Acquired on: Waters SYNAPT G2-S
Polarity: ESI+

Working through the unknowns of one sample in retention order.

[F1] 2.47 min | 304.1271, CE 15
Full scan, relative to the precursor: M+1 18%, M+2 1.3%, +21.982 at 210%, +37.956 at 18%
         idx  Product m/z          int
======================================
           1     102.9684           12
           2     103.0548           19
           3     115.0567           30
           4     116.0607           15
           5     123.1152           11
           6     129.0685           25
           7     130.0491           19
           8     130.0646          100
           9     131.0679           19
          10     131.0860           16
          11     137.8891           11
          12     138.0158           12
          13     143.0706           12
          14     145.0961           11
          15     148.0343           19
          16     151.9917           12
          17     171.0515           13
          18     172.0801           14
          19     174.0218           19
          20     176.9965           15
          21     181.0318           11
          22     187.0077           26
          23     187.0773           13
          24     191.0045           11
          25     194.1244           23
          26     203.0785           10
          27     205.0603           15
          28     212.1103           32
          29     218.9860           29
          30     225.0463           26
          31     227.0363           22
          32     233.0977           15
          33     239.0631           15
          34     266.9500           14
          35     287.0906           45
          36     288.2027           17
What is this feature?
Ion formula probably C15H18N3O4+. A better scan would help confirm this. Much of the strong signal is not assigned to this ion.

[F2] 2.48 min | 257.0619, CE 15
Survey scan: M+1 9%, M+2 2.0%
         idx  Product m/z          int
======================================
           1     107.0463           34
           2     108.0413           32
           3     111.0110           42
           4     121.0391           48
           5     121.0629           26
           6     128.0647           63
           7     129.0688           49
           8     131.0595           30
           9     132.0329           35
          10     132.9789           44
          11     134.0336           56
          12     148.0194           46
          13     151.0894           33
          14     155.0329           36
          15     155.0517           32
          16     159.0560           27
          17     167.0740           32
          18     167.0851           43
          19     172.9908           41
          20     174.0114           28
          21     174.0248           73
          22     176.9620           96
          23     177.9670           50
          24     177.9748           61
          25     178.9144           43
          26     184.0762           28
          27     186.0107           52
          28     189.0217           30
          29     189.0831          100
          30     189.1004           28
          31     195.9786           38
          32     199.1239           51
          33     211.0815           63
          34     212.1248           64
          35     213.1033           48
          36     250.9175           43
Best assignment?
Ion formula probably C15H11O4+. The selected precursor is its M+2 isotope peak.

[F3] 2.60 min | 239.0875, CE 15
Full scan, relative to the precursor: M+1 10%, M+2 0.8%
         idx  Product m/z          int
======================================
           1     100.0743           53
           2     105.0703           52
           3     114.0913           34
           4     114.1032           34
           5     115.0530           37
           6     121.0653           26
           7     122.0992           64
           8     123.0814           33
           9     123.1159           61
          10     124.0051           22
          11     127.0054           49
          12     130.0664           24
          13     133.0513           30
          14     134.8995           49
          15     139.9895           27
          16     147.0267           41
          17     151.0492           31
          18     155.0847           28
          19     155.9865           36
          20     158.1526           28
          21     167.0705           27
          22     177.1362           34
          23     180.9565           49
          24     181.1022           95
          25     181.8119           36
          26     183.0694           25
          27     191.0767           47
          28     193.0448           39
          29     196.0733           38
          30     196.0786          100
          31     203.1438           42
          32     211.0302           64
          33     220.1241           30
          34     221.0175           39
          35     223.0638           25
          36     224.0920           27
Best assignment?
Losses from the precursor: C2H6O to 193.0448. Fragments with one fitting formula: 130.0664 C9H8N+, 123.0814 C8H11O+. Commonly read as 130.0664 (indole methylene), though other structures fit. No formula scored well. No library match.

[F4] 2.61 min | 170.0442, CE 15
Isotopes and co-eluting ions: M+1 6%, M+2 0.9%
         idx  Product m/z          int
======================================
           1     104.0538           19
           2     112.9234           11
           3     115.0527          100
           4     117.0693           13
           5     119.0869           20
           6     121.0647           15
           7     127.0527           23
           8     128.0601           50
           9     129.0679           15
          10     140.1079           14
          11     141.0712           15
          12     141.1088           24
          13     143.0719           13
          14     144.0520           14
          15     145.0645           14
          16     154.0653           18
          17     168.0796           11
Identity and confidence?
Ion formula probably C7H8NO4+. A better scan would help confirm this. Much of the strong signal is not assigned to this ion.

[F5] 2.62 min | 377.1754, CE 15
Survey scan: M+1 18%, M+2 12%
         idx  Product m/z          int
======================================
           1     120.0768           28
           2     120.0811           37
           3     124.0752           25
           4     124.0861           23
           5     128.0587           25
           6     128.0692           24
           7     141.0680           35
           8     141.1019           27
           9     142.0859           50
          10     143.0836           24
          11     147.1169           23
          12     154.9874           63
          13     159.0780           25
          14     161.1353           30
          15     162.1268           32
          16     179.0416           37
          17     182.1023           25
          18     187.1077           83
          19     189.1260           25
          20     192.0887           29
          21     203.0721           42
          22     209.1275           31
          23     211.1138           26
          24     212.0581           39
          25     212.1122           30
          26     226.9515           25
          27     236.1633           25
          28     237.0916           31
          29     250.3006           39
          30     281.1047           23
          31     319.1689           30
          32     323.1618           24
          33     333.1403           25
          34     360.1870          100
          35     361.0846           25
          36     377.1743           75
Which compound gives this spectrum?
Fragments with one fitting formula: 147.1169 C11H15+, 120.0811 C8H10N+. Commonly read as 120.0811 (phenylalanine immonium), though other structures fit. No formula scored well. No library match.

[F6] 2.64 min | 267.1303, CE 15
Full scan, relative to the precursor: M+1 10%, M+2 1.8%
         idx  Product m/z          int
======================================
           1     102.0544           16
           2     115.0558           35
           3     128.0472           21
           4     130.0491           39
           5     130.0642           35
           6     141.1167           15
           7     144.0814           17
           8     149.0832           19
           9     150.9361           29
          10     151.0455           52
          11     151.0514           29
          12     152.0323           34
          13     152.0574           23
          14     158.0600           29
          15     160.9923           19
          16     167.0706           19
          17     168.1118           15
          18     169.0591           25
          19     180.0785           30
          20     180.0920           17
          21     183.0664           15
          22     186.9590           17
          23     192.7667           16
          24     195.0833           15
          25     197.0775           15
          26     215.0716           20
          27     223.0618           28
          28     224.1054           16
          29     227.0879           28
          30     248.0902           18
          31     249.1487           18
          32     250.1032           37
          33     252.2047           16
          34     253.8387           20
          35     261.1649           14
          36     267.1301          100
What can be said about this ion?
Ion formula probably C11H20N2NaO4+. A better scan would help confirm this.

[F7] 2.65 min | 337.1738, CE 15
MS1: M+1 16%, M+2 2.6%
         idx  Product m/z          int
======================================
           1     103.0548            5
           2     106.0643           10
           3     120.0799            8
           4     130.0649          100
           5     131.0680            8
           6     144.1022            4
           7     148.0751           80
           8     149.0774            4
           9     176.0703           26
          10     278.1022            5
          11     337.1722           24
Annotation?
Ion formula probably C17H25N2O5+. This ion alone may not settle the call.
Peak assignments: 337.1722 C17H25N2O5+ precursor; 278.1022 C14H16NO5+ loss of C3H9N; 176.0703 C10H10NO2+; 148.0751 C9H10NO+; 144.1022 C7H14NO2+; 130.0649 C9H8N+; 120.0799 C8H10N+; 106.0643 C7H8N+; 103.0548 C8H7+

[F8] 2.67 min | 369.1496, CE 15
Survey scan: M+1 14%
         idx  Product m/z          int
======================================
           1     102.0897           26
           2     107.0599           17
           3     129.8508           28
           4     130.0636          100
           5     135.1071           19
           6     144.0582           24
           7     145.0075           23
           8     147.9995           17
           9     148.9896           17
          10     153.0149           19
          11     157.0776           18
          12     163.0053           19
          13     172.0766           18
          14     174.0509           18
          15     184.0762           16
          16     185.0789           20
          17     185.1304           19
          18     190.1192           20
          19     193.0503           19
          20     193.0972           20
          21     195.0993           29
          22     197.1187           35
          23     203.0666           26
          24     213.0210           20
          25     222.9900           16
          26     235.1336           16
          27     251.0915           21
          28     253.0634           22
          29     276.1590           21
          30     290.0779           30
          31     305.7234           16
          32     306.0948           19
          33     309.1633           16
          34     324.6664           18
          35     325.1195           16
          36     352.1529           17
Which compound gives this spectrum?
Ion formula probably C16H26NaO8+. A better scan would help confirm this.
Peak assignments: 251.0915 C13H15O5+; 235.1336 C14H19O3+; 203.0666 C10H12NaO3+; 197.1187 C11H17O3+; 195.0993 C9H16NaO3+; 193.0503 C10H9O4+; 185.0789 C7H14NaO4+; 153.0149 C5H6NaO4+

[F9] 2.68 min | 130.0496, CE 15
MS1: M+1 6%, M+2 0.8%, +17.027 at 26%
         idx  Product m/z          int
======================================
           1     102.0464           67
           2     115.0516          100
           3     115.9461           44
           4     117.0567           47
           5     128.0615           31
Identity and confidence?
Ion formula probably C5H8NO3+. Much of the strong signal is not assigned to this ion.

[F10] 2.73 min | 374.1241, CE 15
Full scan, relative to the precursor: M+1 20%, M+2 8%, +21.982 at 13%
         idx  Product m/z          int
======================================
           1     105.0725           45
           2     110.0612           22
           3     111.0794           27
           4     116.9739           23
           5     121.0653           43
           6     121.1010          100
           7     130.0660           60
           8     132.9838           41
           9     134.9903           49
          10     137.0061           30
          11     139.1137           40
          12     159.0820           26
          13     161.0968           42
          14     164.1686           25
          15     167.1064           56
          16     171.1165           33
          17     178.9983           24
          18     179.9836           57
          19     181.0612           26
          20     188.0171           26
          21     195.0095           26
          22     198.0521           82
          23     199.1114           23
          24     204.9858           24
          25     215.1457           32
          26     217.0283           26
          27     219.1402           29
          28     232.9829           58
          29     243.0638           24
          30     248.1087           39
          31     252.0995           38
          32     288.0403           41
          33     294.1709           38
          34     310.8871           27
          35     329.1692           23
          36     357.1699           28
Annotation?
Likely formula C16H23NO7S ([M+H]+, ion C16H24NO7S+). A better scan would help confirm this.
Peak assignments: 294.1709 C16H24NO4+ loss of SO3; 248.1087 C14H18NOS+; 243.0638 C14H11O4+; 199.1114 C14H15O+; 188.0171 C10H6NOS+; 171.1165 C13H15+; 167.1064 C10H15O2+; 161.0968 C11H13O+; 159.0820 C11H11O+; 137.0061 C7H5OS+; 130.0660 C9H8N+; 121.1010 C9H13+; 121.0653 C8H9O+; 111.0794 C7H11O+; 110.0612 C6H8NO+; 105.0725 C5H13S+
Ranked candidates for C16H23NO7S [M+H]+: O=C(CCCCc1ccc(O)c(OS(=O)(=O)O)c1)N1CCC(O)CC1 0.25; something else 0.75

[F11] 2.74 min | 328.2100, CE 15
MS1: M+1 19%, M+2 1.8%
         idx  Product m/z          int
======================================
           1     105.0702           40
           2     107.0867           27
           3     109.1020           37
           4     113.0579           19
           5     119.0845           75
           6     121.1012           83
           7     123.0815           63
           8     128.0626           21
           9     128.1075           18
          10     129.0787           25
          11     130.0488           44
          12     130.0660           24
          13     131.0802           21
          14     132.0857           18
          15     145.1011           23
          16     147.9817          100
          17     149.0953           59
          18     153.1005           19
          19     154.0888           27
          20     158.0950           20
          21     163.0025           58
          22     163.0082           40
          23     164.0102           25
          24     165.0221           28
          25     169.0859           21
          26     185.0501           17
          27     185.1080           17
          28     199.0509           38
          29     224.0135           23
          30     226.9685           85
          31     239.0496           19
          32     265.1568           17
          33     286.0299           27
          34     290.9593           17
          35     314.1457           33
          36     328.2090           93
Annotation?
Ion formula probably C17H30NO5+. The call may need more than this one scan.

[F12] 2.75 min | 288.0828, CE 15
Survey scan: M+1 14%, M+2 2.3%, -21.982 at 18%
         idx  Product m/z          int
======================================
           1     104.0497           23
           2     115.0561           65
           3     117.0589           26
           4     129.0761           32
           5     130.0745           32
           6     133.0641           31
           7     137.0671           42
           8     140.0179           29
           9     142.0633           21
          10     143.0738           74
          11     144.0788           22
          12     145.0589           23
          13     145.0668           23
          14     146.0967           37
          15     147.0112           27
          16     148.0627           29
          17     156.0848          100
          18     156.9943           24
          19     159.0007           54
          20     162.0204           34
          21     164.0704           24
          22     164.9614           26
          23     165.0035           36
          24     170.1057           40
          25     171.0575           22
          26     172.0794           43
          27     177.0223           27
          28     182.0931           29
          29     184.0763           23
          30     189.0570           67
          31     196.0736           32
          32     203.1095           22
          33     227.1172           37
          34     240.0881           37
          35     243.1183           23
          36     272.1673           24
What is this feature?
Fragments with one fitting formula: 146.0967 C10H12N+, 104.0497 C7H6N+. No formula scored well. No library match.

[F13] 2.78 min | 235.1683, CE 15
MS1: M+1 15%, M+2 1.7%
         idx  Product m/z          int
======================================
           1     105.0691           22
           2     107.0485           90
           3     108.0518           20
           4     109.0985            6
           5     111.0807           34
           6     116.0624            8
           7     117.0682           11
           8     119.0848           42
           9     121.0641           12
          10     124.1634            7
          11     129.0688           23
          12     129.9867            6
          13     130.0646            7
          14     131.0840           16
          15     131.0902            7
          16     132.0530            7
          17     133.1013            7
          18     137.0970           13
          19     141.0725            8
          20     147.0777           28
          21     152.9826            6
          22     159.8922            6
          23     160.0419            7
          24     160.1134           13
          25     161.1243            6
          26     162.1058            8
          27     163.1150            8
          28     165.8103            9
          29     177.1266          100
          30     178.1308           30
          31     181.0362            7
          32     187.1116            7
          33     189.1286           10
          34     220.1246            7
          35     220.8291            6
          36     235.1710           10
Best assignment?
Ion formula probably C15H23O2+.
Peak assignments: 235.1710 C15H23O2+ precursor; 189.1286 C13H17O+ loss of C2H6O; 187.1116 C13H15O+ loss of C2H8O; 177.1266 C12H17O+ loss of C3H6O; 137.0970 C9H13O+ loss of C6H10O; 133.1013 C10H13+; 129.0688 C10H9+; 121.0641 C8H9O+; 119.0848 C9H11+; 111.0807 C7H11O+; 107.0485 C7H7O+; 105.0691 C8H9+

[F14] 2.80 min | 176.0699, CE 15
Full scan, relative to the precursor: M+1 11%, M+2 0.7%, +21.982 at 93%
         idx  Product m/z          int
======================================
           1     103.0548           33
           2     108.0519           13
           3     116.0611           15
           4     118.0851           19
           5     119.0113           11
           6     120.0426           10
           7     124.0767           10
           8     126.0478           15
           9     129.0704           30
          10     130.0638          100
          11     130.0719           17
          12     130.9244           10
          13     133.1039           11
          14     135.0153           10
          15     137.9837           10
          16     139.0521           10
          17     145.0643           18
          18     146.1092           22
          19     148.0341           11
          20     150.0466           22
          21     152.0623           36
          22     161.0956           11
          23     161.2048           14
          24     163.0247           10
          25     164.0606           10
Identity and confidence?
Ion formula probably C10H10NO2+.

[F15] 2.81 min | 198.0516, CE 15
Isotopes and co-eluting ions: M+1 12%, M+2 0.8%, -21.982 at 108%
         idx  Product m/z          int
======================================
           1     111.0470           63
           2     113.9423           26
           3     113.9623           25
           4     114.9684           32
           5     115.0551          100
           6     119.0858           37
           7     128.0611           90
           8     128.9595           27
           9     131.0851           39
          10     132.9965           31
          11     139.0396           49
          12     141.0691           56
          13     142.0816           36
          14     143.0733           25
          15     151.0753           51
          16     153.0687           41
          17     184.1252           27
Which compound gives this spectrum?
Ion formula probably C10H9NNaO2+. This ion alone may not settle the call. Much of the strong signal is not assigned to this ion.

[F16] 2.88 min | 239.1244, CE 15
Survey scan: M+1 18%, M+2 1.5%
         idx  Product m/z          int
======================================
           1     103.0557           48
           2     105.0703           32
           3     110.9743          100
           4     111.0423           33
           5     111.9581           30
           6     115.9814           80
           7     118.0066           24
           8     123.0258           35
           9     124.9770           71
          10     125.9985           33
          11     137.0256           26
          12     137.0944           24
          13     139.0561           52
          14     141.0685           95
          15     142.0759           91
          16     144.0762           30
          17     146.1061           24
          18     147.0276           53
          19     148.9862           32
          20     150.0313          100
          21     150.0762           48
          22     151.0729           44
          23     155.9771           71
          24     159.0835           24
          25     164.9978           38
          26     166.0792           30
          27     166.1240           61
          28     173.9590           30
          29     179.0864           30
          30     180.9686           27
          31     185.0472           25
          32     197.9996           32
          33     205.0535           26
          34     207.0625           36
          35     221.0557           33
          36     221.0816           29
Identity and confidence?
Fragments with one fitting formula: 166.1240 C10H16NO+. No formula scored well. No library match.
